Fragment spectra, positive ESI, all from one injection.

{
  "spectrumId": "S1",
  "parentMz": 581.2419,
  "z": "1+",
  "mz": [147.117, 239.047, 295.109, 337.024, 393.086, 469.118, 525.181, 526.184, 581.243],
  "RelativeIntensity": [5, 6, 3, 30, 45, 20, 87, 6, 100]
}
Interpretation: Mass differences fit C4H8 to 525.181. By mass alone: 147.117 C11H15+. Retention 7.9 min.

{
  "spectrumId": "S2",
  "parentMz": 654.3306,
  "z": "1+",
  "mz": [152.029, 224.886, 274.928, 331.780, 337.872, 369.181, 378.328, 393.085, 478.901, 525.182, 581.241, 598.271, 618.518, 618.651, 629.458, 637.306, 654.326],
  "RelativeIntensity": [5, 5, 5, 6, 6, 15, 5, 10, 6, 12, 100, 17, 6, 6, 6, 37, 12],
  "ion": ["", "", "", "", "", "C19H30O5P+", "", "C15H23O8P2+", "", "", "C29H43O8P2+ (loss of C4H11N)", "", "", "", "", "C33H51O8P2+ (loss of NH3)", "C33H54NO8P2+ precursor"]
}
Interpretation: Likely formula C33H50O8P2 ([M+NH4]+, ion C33H54NO8P2+). This scan alone may not settle the call. Confidence 0.75. Retention 8.0 min.
Ranked candidates for C33H50O8P2 [M+NH4]+: 28% CC(C)(C)c1ccc(OP2(=O)OCC3(CO2)COP(=O)(Oc2ccc(C(C)(C)C)cc2C(C)(C)C)OC3)c(C(C)(C)C)c1 | 72% not listed

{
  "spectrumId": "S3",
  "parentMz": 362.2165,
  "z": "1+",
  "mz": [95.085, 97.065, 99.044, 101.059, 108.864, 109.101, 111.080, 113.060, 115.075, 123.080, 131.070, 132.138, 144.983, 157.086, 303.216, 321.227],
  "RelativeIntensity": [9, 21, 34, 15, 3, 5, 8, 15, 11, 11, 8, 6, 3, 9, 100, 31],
  "ion": ["C7H11+", "C6H9O+", "C5H7O2+", "C5H9O2+", "", "C8H13+", "C7H11O+", "C6H9O2+", "C6H11O2+", "C8H11O+", "C6H11O3+", "", "", "C8H13O3+", "C16H31O5+ (loss of CHNO2)", ""]
}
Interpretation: Likely formula C17H28O7 ([M+NH4]+, ion C17H32NO7+). This scan alone may not settle the call. Confidence 0.75. Retention 8.1 min.

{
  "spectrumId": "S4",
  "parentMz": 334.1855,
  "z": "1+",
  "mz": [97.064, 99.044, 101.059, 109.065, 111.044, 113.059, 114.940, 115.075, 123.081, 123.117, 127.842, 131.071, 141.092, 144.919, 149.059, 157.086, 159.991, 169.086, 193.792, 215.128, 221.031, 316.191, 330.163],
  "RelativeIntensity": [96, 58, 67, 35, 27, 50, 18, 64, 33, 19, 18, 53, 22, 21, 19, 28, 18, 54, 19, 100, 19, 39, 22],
  "ion": ["C6H9O+", "C5H7O2+", "C5H9O2+", "C7H9O+", "C6H7O2+", "C6H9O2+", "", "C6H11O2+", "C8H11O+", "C9H15+", "", "C6H11O3+", "", "", "C9H9O2+", "C8H13O3+", "", "C9H13O3+", "", "C11H19O4+", "", "", ""]
}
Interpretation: Best ion formula, uncertain: C15H28NO7+. The call may need more than this one scan. Confidence 0.80. Retention 8.2 min.

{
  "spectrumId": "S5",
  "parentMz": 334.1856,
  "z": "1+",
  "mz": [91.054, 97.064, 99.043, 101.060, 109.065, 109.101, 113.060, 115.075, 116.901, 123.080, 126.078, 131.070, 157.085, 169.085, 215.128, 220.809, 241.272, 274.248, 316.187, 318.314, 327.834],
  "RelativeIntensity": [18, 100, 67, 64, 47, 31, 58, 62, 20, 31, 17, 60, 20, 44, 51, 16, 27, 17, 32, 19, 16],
  "ion": ["C7H7+", "C6H9O+", "C5H7O2+", "C5H9O2+", "C7H9O+", "C8H13+", "C6H9O2+", "C6H11O2+", "", "C8H11O+", "", "C6H11O3+", "C8H13O3+", "C9H13O3+", "C11H19O4+", "", "", "", "", "", ""]
}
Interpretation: Best ion formula, uncertain: C15H28NO7+. The call may need more than this one scan. Confidence 0.76. Retention 8.4 min.

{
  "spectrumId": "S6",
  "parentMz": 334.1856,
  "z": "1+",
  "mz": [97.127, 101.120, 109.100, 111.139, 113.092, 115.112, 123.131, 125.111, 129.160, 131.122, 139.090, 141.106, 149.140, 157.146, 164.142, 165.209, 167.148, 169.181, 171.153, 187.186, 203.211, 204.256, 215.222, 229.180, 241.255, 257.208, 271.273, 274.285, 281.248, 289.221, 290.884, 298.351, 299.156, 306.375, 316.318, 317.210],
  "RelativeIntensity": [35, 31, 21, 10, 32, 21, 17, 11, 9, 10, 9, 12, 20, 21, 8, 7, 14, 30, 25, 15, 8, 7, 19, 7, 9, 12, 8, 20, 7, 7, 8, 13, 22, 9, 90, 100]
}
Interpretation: By mass alone: 149.140 C5H17N4O+, 115.112 C7H15O+, 109.100 C8H13+. Retention 8.4 min.

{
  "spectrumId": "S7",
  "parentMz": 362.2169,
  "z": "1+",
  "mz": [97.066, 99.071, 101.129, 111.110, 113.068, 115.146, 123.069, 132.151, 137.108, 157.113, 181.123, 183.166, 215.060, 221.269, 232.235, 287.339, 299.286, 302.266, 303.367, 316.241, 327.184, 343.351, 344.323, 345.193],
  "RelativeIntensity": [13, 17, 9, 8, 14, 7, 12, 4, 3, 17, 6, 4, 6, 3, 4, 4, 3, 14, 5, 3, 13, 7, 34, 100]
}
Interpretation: Composition C17H32NO7+; not identified further. This scan alone may not settle the call. Retention 8.4 min.

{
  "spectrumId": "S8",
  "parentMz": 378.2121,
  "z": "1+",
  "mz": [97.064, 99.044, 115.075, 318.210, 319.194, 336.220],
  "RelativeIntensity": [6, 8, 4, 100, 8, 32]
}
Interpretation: By mass alone: 99.044 C5H7O2+, 97.064 C6H9O+. Retention 8.4 min.

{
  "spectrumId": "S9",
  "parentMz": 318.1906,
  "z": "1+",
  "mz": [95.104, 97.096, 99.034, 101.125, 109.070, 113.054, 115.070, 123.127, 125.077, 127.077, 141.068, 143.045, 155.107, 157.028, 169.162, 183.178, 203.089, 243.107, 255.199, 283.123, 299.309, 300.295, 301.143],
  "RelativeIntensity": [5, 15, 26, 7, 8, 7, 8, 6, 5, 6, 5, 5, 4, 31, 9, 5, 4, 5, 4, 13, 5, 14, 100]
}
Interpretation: Composition C15H28NO6+; not identified further. This scan alone may not settle the call. Much of the strong signal is not assigned to this ion. Retention 8.4 min.

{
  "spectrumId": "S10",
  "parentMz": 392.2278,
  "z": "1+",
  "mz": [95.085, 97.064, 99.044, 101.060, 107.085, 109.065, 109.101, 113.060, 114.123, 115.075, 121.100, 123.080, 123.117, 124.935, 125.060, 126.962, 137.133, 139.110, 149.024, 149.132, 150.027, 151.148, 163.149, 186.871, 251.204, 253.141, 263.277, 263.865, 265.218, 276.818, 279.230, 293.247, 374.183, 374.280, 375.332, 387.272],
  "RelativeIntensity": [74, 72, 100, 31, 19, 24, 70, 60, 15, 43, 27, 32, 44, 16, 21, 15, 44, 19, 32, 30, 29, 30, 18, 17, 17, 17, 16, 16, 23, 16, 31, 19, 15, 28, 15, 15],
  "ion": ["C7H11+", "C6H9O+", "C5H7O2+", "C5H9O2+", "C8H11+", "C7H9O+", "C8H13+", "C6H9O2+", "", "C6H11O2+", "C9H13+", "C8H11O+", "C9H15+", "", "C7H9O2+", "", "C10H17+", "", "C8H5O3+", "C11H17+", "", "C11H19+", "C12H19+", "", "", "", "", "", "", "", "", "", "", "", "", ""]
}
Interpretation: Best ion formula, uncertain: C18H34NO8+. This scan alone may not settle the call. Confidence 0.60. Retention 8.5 min.

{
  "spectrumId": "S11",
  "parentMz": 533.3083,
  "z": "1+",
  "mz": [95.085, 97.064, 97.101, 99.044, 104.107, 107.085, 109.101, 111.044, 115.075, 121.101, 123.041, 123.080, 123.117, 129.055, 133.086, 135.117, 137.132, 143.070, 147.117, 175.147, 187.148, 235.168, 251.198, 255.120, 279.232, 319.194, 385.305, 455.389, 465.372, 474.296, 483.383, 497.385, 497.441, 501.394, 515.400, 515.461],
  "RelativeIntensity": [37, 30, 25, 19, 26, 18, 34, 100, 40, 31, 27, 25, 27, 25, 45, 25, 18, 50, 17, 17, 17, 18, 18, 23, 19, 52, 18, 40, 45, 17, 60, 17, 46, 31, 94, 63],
  "ion": ["C7H11+", "C6H9O+", "C7H13+", "C5H7O2+", "", "C8H11+", "C8H13+", "C6H7O2+", "C6H11O2+", "C9H13+", "C5H8NaO2+", "C8H11O+", "C9H15+", "C6H9O3+", "", "C10H15+", "C10H17+", "C7H11O3+", "C11H15+", "C13H19+", "C14H19+", "C15H23O2+", "C14H28NaO2+", "C11H20NaO5+", "C18H31O2+", "", "", "", "", "", "", "", "", "", "", ""]
}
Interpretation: Best ion formula, uncertain: C28H46NaO8+. This scan alone may not settle the call. Confidence 0.67. Retention 8.5 min.

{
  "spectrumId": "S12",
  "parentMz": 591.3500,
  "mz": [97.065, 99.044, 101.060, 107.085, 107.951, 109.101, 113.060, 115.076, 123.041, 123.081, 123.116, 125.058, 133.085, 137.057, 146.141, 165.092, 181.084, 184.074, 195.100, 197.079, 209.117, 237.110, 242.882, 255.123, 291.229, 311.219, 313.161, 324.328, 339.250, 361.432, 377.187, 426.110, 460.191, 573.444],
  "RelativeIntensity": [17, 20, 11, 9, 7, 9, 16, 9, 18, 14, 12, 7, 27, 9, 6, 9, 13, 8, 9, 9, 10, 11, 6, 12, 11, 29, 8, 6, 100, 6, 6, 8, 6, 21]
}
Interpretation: Best ion formula, uncertain: C33H51O9+. Retention 8.5 min.

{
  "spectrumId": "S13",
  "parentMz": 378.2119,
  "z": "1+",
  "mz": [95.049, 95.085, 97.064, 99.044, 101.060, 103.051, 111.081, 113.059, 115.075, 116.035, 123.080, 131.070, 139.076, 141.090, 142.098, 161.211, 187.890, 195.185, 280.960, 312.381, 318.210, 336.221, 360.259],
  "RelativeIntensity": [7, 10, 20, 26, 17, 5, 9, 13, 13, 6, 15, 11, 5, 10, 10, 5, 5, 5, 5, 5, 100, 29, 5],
  "ion": ["C6H7O+", "C7H11+", "C6H9O+", "C5H7O2+", "C5H9O2+", "", "C7H11O+", "C6H9O2+", "C6H11O2+", "", "C8H11O+", "C6H11O3+", "C8H11O2+", "C8H13O2+", "", "", "", "", "", "", "", "", ""]
}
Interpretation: Best ion formula, uncertain: C17H32NO8+. This scan alone may not settle the call. Confidence 0.73. Retention 8.6 min.

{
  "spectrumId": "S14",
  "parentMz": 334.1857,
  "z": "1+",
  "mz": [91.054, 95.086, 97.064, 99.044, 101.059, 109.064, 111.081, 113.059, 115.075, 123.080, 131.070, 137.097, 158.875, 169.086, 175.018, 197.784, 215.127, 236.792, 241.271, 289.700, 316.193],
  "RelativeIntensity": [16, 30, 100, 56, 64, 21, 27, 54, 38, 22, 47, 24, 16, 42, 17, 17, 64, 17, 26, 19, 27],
  "ion": ["C7H7+", "C7H11+", "C6H9O+", "C5H7O2+", "C5H9O2+", "C7H9O+", "C7H11O+", "C6H9O2+", "C6H11O2+", "C8H11O+", "C6H11O3+", "", "", "C9H13O3+", "", "", "C11H19O4+", "", "", "", ""]
}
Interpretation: Best ion formula, uncertain: C15H28NO7+. The call may need more than this one scan. Confidence 0.76. Retention 8.6 min.

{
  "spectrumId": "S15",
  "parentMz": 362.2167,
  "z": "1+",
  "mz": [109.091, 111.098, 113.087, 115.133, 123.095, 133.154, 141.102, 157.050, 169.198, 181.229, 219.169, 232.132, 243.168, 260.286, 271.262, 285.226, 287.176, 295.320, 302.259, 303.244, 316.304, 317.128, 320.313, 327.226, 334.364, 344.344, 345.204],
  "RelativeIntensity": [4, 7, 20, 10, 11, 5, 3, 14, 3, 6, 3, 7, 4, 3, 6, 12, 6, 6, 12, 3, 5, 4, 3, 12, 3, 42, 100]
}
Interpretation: Composition C17H32NO7+; not identified further. This scan alone may not settle the call. Much of the strong signal is not assigned to this ion. Retention 8.6 min.

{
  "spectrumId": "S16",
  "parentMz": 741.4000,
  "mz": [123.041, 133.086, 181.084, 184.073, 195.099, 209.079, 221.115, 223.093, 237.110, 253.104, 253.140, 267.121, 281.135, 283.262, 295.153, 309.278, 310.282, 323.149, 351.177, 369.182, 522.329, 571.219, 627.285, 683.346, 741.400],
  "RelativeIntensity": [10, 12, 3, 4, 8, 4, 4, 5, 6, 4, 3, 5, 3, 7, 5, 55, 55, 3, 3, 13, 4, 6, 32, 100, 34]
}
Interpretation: By mass alone: 133.086 C6H13O3+. Retention 8.6 min.

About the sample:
Source: Homo sapiens
Mass spectrometer: LTQ Velos ETD
Material: blood plasma
Method: LC-MS/MS lipidomics positive mode
Clinical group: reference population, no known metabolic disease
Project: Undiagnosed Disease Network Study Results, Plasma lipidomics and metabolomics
